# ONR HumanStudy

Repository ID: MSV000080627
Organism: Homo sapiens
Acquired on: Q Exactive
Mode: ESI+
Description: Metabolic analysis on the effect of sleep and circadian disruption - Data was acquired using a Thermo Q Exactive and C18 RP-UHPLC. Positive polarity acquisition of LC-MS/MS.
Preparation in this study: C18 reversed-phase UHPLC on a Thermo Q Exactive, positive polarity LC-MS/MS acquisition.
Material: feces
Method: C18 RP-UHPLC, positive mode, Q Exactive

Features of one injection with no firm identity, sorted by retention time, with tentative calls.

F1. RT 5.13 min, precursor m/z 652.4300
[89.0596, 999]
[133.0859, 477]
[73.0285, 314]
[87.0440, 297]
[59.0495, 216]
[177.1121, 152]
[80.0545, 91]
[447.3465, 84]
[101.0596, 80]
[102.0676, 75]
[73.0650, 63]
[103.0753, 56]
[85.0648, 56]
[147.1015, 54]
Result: Tentative composition C32H62NO12+. The call may need more than this one scan. (p = 0.55).
Assigned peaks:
  59.0495: C3H7O+
  73.0285: C3H5O2+
  73.0650: C4H9O+
  85.0648: C5H9O+
  87.0440: C4H7O2+
  89.0596: C4H9O2+
  101.0596: C5H9O2+
  103.0753: C5H11O2+
  133.0859: C6H13O3+
  147.1015: C7H15O3+
  177.1121: C8H17O4+
Possible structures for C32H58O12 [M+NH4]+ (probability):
  CC(C)(C)c1ccc(OCCOCCOCCOCCOCCOCCOCCOCCOCCOCCOCCO)cc1 (in silico), p=0.10
  something else, p=0.90

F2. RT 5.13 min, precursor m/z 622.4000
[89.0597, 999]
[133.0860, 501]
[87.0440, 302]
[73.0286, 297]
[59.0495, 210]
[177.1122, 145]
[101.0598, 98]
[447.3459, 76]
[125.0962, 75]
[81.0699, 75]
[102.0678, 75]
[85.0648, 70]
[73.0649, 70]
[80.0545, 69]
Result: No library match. No formula scored well. Low-mass fragments fit 89.0597 C4H9O2+, 87.0440 C4H7O2+, 81.0699 C6H9+, 73.0286 C3H5O2+, 59.0495 C3H7O+. Often a marker: 89.0597 (polyethylene glycol unit); isomers are possible.

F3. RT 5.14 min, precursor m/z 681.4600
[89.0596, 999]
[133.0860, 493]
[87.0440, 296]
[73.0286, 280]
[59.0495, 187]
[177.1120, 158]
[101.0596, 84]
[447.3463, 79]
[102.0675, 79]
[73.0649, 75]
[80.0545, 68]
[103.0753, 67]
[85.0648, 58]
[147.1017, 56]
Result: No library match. No formula scored well. Low-mass fragments fit 89.0596 C4H9O2+, 87.0440 C4H7O2+, 73.0286 C3H5O2+, 59.0495 C3H7O+. Often a marker: 89.0596 (polyethylene glycol unit); isomers are possible.
